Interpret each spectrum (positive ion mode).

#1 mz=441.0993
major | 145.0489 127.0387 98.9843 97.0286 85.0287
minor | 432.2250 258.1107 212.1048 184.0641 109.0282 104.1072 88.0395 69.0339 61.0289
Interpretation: Ion C12H26O15P+, likely [M+H]+ of C12H25O15P; structure open. (p = 0.84). Elutes at 2.0 min.
Peak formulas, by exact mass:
  69.0339 C4H5O+
  85.0287 C4H5O2+
  97.0286 C5H5O2+
  98.9843 H4O4P+
  109.0282 C6H5O2+
  127.0387 C6H7O3+
  145.0489 C6H9O4+

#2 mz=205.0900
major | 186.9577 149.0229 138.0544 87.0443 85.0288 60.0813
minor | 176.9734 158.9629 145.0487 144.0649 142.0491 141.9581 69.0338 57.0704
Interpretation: Small ions: 87.0443 C4H7O2+, 85.0288 C4H5O2+, 69.0338 C4H5O+, 57.0704 C4H9+. Elutes at 2.1 min.

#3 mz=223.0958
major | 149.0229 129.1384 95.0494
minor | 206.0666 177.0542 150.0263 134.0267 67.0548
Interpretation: [M+H]+ of C12H14O4, probably Diethyl phthalate, CCOC(=O)c1ccccc1C(=O)OCC. Class: Benzene and substituted derivatives. (p = 0.77). Elutes at 2.1 min.
Peak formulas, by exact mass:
  67.0548 C5H7+
  95.0494 C6H7O+
  149.0229 C8H5O3+ (C4H10O lost)
  177.0542 C10H9O3+ (C2H6O lost)
Chance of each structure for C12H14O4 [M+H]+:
  Diethyl phthalate, CCOC(=O)c1ccccc1C(=O)OCC, p=77%
  something else, p=23%

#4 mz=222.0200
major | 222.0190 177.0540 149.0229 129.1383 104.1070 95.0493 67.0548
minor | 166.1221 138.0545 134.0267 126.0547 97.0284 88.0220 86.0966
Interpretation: No annotation. Elutes at 1.9 min.

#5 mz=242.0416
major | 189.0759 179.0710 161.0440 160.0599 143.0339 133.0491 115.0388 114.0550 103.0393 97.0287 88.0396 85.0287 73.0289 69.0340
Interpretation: Best ion formula, uncertain: C6H13NO7P+. Another ion of the same compound would help confirm this. (p = 0.67). Elutes at 2.0 min.
Peak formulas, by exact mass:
  69.0340 C4H5O+
  73.0289 C3H5O2+
  85.0287 C4H5O2+
  97.0287 C5H5O2+
  103.0393 C4H7O3+
  115.0388 C5H7O3+
  133.0491 C5H9O4+
  143.0339 C6H7O4+ (H6NO3P lost)
  160.0599 C6H10NO4+ (H3O3P lost)

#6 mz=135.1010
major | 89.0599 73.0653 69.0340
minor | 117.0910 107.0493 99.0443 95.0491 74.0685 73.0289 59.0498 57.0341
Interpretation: [M+H]+ of C6H14O3, probably 2-(2-Ethoxyethoxy)ethanol, CCOCCOCCO. Class: Organooxygen compounds. (p = 0.77). Elutes at 2.1 min.
Peak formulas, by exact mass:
  57.0341 C3H5O+ (C3H10O2 lost)
  59.0498 C3H7O+ (C3H8O2 lost)
  69.0340 C4H5O+ (C2H10O2 lost)
  73.0289 C3H5O2+ (C3H10O lost)
  73.0653 C4H9O+ from *CCOCC
  89.0599 C4H9O2+ (C2H6O lost)
  117.0910 C6H13O2+ (H2O lost)
Chance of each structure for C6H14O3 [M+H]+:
  2-(2-Ethoxyethoxy)ethanol, CCOCCOCCO, p=77%
  something else, p=23%

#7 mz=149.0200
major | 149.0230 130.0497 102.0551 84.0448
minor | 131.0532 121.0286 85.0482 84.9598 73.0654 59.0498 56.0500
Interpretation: Not annotated. Elutes at 2.0 min.

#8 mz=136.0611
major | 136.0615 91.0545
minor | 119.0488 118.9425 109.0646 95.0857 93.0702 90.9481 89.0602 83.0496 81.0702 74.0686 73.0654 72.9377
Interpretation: Best ion formula, uncertain: C5H6N5+. A better scan would help confirm this. Elutes at 1.9 min.

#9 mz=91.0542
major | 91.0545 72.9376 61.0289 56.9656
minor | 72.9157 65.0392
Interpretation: Best ion formula, uncertain: C7H7+. A better scan would help confirm this. Elutes at 1.9 min.

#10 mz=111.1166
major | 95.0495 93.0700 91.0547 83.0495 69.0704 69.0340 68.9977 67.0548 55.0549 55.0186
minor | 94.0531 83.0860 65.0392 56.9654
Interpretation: Best ion formula, uncertain: C8H15+. Elutes at 2.0 min.

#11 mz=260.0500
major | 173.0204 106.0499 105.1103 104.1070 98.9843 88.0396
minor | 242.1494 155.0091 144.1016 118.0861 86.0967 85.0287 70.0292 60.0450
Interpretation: Small ions: 106.0499 C3H8NO3+, 88.0396 C3H6NO2+, 70.0292 C3H4NO+. Elutes at 1.9 min.

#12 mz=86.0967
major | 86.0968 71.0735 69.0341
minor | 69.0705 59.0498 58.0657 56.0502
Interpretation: Neutral losses: NH3 to 69.0705. Small ions: 69.0705 C5H9+, 58.0657 C3H8N+. Elutes at 2.2 min.

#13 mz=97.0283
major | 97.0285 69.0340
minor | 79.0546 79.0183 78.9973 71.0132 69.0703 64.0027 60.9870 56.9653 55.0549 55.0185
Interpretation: Best ion formula, uncertain: C5H5O2+. (p = 0.68). Elutes at 1.9 min.
Peak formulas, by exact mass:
  55.0185 C3H3O+ (C2H2O lost)
  69.0340 C4H5O+ (CO lost)
  71.0132 C3H3O2+ (C2H2 lost)
  79.0183 C5H3O+ (H2O lost)
  97.0285 C5H5O2+ precursor
Chance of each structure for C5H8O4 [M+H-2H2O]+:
  Glutaric acid, O=C(O)CCCC(=O)O, p=13%
  something else, p=87%

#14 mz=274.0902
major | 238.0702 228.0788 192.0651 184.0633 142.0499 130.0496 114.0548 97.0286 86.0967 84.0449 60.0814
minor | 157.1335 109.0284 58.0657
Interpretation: Best ion formula, uncertain: C11H16NO7+. A better scan would help confirm this. (p = 0.68). Elutes at 2.0 min.
Peak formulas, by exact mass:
  58.0657 C3H8N+
  60.0814 C3H10N+
  84.0449 C4H6NO+
  86.0967 C5H12N+
  97.0286 C5H5O2+
  109.0284 C6H5O2+
  114.0548 C5H8NO2+
  130.0496 C5H8NO3+
  142.0499 C6H8NO3+
  192.0651 C10H10NO3+ (CH6O4 lost)
  238.0702 C11H12NO5+ (2 H2O lost)

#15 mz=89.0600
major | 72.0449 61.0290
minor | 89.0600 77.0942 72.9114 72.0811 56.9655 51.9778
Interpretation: Neutral losses: C2H4 to 61.0290. Small ions: 61.0290 C2H5O2+. Elutes at 1.9 min.

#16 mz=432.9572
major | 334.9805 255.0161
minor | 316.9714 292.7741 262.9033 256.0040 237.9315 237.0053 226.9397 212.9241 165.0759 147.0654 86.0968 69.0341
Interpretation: Likely inorganic or metal-containing ion. (p = 0.80). Elutes at 2.1 min.

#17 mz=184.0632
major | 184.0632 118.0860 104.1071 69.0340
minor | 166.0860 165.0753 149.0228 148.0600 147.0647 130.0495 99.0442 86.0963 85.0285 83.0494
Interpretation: Tentatively choline sulfate, C[N+](C)(C)CCOS(=O)(=O)[O-] (C5H13NO4S, [M+H]+). Class: Organic sulfuric acids and derivatives. (p = 0.67). Elutes at 2.0 min.
Peak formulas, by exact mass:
  69.0340 C4H5O+
  83.0494 C5H7O+
  85.0285 C4H5O2+ (CH9NO2S lost)
  86.0963 C5H12N+ (H2O4S lost)
  99.0442 C5H7O2+ (H7NO2S lost)
  104.1071 C5H14NO+ (SO3 lost)
  118.0860 C5H12NO2+ (H2O2S lost)
  130.0495 C5H8NO3+ (H6OS lost)
  148.0600 C5H10NO4+ (H4S lost)
  184.0632 C5H14NO4S+ precursor
Chance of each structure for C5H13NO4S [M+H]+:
  choline sulfate, C[N+](C)(C)CCOS(=O)(=O)[O-], p=67%
  something else, p=33%

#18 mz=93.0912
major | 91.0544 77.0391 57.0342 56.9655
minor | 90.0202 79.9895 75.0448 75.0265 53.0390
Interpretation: No confident match or formula. Elutes at 2.1 min.

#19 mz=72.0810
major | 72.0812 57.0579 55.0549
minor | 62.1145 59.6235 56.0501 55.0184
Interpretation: Ion C4H10N+, likely [M+H]+ of C4H9N; structure open. (p = 0.86). Elutes at 1.9 min.
Peak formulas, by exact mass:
  55.0549 C4H7+ (NH3 lost)
  56.0501 C3H6N+ (CH4 lost)
  72.0812 C4H10N+ precursor

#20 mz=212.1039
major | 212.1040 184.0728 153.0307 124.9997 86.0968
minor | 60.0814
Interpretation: [M]+ of C7H19NO4P, probably 2-[ethoxy(hydroxy)phosphoryl]oxyethyl-trimethylazanium, CCOP(=O)(O)OCC[N+](C)(C)C. (p = 0.79). Elutes at 2.0 min.
Peak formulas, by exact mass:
  60.0814 C3H10N+ protonated trimethylamine
  86.0968 C5H12N+
  124.9997 C2H6O4P+ (C5H13N lost)
  153.0307 C4H10O4P+ from *CCOP(=O)(O)OCC
  184.0728 C5H15NO4P+ phosphocholine head group
  212.1040 C7H19NO4P+ precursor
Chance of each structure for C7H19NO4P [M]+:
  2-[ethoxy(hydroxy)phosphoryl]oxyethyl-trimethylazanium, CCOP(=O)(O)OCC[N+](C)(C)C, p=79%
  something else, p=21%

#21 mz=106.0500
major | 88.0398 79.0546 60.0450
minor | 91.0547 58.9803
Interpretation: [M+H]+ of C3H7NO3, probably SERINE, NC(CO)C(=O)O. Class: Carboxylic acids and derivatives. (p = 0.88). Elutes at 2.1 min.
Peak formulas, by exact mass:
  60.0450 C2H6NO+ (CH2O2 lost)
  88.0398 C3H6NO2+ (H2O lost)
Chance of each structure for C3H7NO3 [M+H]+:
  SERINE, NC(CO)C(=O)O, p=88%
  something else, p=12%

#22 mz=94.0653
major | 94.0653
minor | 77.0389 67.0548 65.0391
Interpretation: Best ion formula, uncertain: C6H8N+. (p = 0.58). Elutes at 2.1 min.
Peak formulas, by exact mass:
  65.0391 C5H5+ (CH3N lost)
  67.0548 C5H7+ (HCN lost)
  77.0389 C6H5+ (NH3 lost)
  94.0653 C6H8N+ precursor

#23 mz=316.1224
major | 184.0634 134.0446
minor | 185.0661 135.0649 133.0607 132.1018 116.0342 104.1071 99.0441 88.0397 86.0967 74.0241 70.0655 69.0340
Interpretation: Small ions: 116.0342 C4H6NO3+, 104.1071 C5H14NO+, 88.0397 C3H6NO2+, 86.0967 C5H12N+, 74.0241 C2H4NO2+. Elutes at 2.0 min.

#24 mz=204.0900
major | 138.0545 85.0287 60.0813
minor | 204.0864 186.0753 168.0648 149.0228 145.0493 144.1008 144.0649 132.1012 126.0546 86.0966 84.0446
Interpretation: Small ions: 86.0966 C5H12N+, 84.0446 C4H6NO+, 60.0813 C3H10N+. Elutes at 1.9 min.

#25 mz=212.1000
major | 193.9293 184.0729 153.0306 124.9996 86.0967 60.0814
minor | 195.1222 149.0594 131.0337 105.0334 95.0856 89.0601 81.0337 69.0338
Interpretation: Small ions: 89.0601 C4H9O2+, 86.0967 C5H12N+, 60.0814 C3H10N+. Elutes at 2.1 min.

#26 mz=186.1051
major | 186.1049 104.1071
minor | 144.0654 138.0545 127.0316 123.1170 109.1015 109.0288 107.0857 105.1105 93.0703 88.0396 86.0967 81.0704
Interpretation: Ion formula C8H16N3S+; adduct and structure open. Possibly formed in the source. Elutes at 2.1 min.

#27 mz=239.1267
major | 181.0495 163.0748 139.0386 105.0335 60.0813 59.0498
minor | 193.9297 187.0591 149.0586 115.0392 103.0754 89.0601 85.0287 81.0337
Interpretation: Ion C13H19O4+, likely [M+H]+ of C13H18O4; structure open. Class: Benzene and substituted derivatives. (p = 0.81). Elutes at 2.0 min.
Peak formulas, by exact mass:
  59.0498 C3H7O+
  81.0337 C5H5O+
  85.0287 C4H5O2+
  89.0601 C4H9O2+
  103.0754 C5H11O2+
  105.0335 C7H5O+
  115.0392 C5H7O3+
  139.0386 C7H7O3+
  163.0748 C10H11O2+ (C3H8O2 lost)
  181.0495 C9H9O4+ (C4H10 lost)

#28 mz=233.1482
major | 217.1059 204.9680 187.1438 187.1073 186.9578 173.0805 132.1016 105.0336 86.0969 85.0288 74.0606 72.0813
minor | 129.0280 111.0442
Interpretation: Best ion formula, uncertain: C10H21N2O4+. Class: Carboxylic acids and derivatives. (p = 0.59). Elutes at 2.1 min.
Peak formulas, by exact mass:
  72.0813 C4H10N+
  74.0606 C3H8NO+
  85.0288 C4H5O2+
  86.0969 C5H12N+
  105.0336 C7H5O+
  111.0442 C6H7O2+
  132.1016 C6H14NO2+
  173.0805 C8H13O4+ (C2H8N2 lost)
  187.1073 C8H15N2O3+ (C2H6O lost)
  187.1438 C9H19N2O2+ (CH2O2 lost)

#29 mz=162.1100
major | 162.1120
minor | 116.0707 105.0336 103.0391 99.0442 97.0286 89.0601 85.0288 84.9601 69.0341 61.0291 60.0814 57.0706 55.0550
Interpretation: Small ions: 116.0707 C5H10NO2+. Elutes at 2.1 min.

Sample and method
Organisms in the study include: Bacteria, Fungi
MS platform: Q Exactive Plus
This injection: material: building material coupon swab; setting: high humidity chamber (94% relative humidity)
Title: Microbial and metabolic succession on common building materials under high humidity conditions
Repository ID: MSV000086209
